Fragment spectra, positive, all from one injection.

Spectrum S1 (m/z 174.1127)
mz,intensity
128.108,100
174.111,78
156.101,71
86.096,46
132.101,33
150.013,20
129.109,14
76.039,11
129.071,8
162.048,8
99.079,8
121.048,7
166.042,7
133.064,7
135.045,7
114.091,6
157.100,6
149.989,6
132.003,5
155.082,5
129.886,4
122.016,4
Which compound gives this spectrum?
Mass differences fit C2H2O to 132.101, CH2O2 to 128.108. No confident formula. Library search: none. RT 3.4 min.

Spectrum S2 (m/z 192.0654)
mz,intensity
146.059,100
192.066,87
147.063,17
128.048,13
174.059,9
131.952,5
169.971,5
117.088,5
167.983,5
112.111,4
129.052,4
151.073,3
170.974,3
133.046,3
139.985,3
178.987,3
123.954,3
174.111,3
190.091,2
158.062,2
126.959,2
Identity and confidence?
Likely (2-oxo-2,3-dihydro-1H-indol-3-yl)acetic acid, O=C(O)CC1C(O)=Nc2ccccc21 (C10H9NO3, [M+H]+). Likely class: Indoles and derivatives. A better scan would help confirm this. RT 3.4 min.
Candidates for C10H9NO3 [M+H]+, with the chance of each: (2-oxo-2,3-dihydro-1H-indol-3-yl)acetic acid, O=C(O)CC1C(O)=Nc2ccccc21 0.73; 4-hydroxy-1,2-dihydroquinoline-2-carboxylic acid, O=C(O)C1C=C(O)c2ccccc2N1 0.03; other 0.24
Peaks: m/z 192.066 precursor; m/z 146.059 C9H8NO+

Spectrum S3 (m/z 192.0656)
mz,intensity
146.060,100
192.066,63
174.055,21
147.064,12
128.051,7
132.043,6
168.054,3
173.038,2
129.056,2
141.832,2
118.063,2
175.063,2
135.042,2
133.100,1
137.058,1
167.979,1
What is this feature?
[M+H]+ of C10H9NO3; a weak lead is (2-oxo-2,3-dihydro-1H-indol-3-yl)acetic acid, O=C(O)CC1C(O)=Nc2ccccc21 or something close to it. Likely class: Indoles and derivatives. RT 3.4 min.
Candidates for C10H9NO3 [M+H]+, with the chance of each: (2-oxo-2,3-dihydro-1H-indol-3-yl)acetic acid, O=C(O)CC1C(O)=Nc2ccccc21 0.39; 4-hydroxy-1,2-dihydroquinoline-2-carboxylic acid, O=C(O)C1C=C(O)c2ccccc2N1 0.03; other 0.58
Peaks: m/z 192.066 precursor; m/z 174.055 C10H8NO2+; m/z 146.060 C9H8NO+; m/z 128.051 C9H6N+

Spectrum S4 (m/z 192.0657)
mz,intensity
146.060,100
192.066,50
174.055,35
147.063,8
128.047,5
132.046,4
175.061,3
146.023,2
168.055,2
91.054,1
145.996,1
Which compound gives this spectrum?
[M+H]+ of C10H9NO3; a weak lead is (2-oxo-2,3-dihydro-1H-indol-3-yl)acetic acid, O=C(O)CC1C(O)=Nc2ccccc21 or something close to it. Likely class: Indoles and derivatives. RT 3.4 min.
Candidates for C10H9NO3 [M+H]+, with the chance of each: (2-oxo-2,3-dihydro-1H-indol-3-yl)acetic acid, O=C(O)CC1C(O)=Nc2ccccc21 0.39; 4-hydroxy-1,2-dihydroquinoline-2-carboxylic acid, O=C(O)C1C=C(O)c2ccccc2N1 0.03; other 0.58
Peaks: m/z 192.066 precursor; m/z 174.055 C10H8NO2+; m/z 146.060 C9H8NO+; m/z 132.046 C8H6NO+

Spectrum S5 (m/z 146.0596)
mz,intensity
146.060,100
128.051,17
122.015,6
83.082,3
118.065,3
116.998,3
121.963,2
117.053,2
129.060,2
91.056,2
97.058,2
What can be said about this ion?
The ion is C9H8NO+. A better scan would help confirm this. RT 3.4 min.

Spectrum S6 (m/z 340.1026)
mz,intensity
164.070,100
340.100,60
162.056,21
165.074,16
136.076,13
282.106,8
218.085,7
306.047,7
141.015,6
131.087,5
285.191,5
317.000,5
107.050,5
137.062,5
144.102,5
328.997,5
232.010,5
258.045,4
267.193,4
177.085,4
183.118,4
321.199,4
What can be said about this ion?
Likely formula C15H17NO8 ([M+H]+, ion C15H18NO8+). RT 3.4 min.
Peaks: m/z 340.100 precursor; m/z 232.010 C7H6NO8+; m/z 164.070 C9H10NO2+; m/z 162.056 C9H8NO2+; m/z 144.102 C7H14NO2+; m/z 136.076 C8H10NO+; m/z 131.087 C10H11+; m/z 107.050 C7H7O+

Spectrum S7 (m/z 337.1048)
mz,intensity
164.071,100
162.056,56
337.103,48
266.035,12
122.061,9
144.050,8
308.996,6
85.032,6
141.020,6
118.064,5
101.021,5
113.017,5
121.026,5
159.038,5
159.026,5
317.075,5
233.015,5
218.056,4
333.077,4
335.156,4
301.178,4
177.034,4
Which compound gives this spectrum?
The ion is C18H18NaO5+. This ion alone may not settle the call. Much of the strong signal is not assigned to this ion. RT 3.5 min.

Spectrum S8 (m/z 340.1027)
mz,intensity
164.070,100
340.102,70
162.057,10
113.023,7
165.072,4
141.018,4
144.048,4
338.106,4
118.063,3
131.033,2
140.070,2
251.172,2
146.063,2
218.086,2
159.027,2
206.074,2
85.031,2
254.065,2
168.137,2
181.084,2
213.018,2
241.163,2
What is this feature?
Likely formula C15H17NO8 ([M+H]+, ion C15H18NO8+). A better scan would help confirm this. RT 3.5 min.
Peaks: m/z 340.102 precursor; m/z 164.070 C9H10NO2+; m/z 113.023 C5H5O3+

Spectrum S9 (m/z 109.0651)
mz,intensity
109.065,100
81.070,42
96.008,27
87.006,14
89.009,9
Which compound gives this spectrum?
Likely formula C7H8O ([M+H]+, ion C7H9O+). RT 3.5 min.

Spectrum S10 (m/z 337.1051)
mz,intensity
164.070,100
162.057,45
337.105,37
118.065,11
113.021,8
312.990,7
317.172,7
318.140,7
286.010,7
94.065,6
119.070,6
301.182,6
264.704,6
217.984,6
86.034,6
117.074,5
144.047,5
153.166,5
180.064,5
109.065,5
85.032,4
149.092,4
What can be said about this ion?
The ion is C18H18NaO5+. This ion alone may not settle the call. Much of the strong signal is not assigned to this ion. RT 3.5 min.

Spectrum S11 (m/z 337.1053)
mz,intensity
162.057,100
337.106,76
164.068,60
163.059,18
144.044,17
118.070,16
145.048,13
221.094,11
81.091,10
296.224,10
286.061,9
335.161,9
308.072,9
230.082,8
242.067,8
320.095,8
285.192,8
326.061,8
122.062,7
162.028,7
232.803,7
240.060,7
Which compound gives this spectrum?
Tentative composition C18H18NaO5+. This ion alone may not settle the call. RT 3.5 min.

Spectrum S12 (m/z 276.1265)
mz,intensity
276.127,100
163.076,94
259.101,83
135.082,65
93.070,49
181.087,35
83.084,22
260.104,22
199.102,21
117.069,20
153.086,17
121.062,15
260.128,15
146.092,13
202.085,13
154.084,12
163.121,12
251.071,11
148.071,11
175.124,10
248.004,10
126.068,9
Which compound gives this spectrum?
Tentative composition C12H22NO4S+. RT 3.6 min.
Candidates for C12H21NO4S [M+H]+, with the chance of each: NCCSC(=O)CC(=O)CCCCCCC(=O)O (in silico) 0.11; other 0.89
Peaks: m/z 276.127 precursor; m/z 259.101 C12H19O4S+; m/z 181.087 C10H13O3+; m/z 163.076 C10H11O2+; m/z 117.069 C9H9+; m/z 93.070 C7H9+

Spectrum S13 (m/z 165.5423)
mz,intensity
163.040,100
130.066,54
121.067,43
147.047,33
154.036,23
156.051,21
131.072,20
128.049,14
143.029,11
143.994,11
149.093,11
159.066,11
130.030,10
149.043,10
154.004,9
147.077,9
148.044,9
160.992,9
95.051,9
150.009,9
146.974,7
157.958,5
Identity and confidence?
No confident formula. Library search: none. RT 3.7 min.

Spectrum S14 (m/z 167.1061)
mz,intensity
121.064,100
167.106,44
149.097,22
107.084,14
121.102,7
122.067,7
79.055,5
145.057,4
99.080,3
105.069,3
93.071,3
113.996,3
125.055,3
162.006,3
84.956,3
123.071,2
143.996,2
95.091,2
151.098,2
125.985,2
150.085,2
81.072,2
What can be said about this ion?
Likely formula C10H14O2 ([M+H]+, ion C10H15O2+). RT 3.7 min.
Peaks: m/z 167.106 precursor; m/z 149.097 C10H13O+; m/z 121.102 C9H13+; m/z 121.064 C8H9O+; m/z 79.055 C6H7+

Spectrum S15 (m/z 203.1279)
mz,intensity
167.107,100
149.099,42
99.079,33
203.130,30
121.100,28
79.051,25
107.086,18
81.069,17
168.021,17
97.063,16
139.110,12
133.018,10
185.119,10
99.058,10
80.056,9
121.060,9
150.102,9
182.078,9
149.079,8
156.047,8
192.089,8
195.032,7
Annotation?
The ion is C10H19O4+. A better scan would help confirm this. RT 3.7 min.

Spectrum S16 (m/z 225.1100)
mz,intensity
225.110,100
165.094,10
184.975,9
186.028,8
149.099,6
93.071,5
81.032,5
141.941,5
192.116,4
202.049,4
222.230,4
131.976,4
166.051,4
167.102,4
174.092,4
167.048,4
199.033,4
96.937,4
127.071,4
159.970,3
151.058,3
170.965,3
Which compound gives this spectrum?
The ion is C10H18NaO4+. This ion alone may not settle the call. RT 3.8 min.

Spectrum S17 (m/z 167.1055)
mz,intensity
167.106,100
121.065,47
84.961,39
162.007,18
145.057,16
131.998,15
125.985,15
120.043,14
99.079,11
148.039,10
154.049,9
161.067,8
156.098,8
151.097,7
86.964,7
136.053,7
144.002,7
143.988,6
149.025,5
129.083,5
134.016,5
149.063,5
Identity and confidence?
Tentative composition C10H15O2+. A better scan would help confirm this. RT 3.8 min.

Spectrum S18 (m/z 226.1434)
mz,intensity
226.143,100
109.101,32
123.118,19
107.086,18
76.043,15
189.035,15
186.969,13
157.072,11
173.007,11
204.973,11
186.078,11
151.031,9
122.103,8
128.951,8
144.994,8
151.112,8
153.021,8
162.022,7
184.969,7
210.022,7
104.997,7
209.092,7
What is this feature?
Tentative composition C12H20NO3+. RT 3.8 min.

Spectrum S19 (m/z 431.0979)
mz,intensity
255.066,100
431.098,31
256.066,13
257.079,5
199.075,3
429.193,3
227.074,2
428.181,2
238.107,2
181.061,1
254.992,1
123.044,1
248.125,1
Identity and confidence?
Likely formula C21H18O10 ([M+H]+, ion C21H19O10+). Likely class: Isoflavonoids. RT 3.8 min.
Candidates for C21H18O10 [M+H]+, with the chance of each: daidzein-7-o-glucuronide, O=C(O)C1OC(Oc2ccc3c(=O)c(-c4ccc(O)cc4)coc3c2)C(O)C(O)C1O 0.49; Daidzein 4'-O-glucuronide, O=C(O)C1OC(Oc2ccc(-c3coc4cc(O)ccc4c3=O)cc2)C(O)C(O)C1O 0.06; other 0.45
Peaks: m/z 431.098 precursor; m/z 255.066 C15H11O4+

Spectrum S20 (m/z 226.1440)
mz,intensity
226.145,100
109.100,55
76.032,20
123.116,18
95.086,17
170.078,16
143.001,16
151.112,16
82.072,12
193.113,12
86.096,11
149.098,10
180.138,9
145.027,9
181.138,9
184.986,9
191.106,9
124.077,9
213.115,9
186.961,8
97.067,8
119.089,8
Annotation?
The ion is C12H20NO3+. RT 3.8 min.

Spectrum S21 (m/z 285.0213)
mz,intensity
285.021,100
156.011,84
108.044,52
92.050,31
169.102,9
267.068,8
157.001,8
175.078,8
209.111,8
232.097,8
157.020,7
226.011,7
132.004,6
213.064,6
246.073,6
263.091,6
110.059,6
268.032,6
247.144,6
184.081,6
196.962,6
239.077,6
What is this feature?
[M+H]+ of C10H9ClN4O2S; best candidate, uncertain: Sulfachloropyridazine, Nc1ccc(S(=O)(=O)Nc2ccc(Cl)nn2)cc1. Likely class: Benzene and substituted derivatives. RT 3.8 min.
Candidates for C10H9ClN4O2S [M+H]+, with the chance of each: Sulfachloropyridazine, Nc1ccc(S(=O)(=O)Nc2ccc(Cl)nn2)cc1 0.57; Sulfaclozine, Nc1ccc(S(=O)(=O)Nc2cncc(Cl)n2)cc1 0.34; sulfachlorpyrazine, Nc1ccc(S(=O)(=O)Nc2cnc(Cl)cn2)cc1 0.03; other 0.06
Peaks: m/z 285.021 precursor; m/z 156.011 C6H6NO2S+; m/z 108.044 C6H6NO+; m/z 92.050 C6H6N+

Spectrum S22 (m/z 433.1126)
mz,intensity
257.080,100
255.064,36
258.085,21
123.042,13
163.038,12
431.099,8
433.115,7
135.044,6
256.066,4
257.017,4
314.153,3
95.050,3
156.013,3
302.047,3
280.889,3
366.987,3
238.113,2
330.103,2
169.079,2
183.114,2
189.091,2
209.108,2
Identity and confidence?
Mass differences fit C6H8O6 to 257.080. Tentative formulas, best first: C15H22N4O9P+, score 0.18. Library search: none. RT 3.9 min.

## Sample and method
Instrument: maXis
Run type: pooled QC
Data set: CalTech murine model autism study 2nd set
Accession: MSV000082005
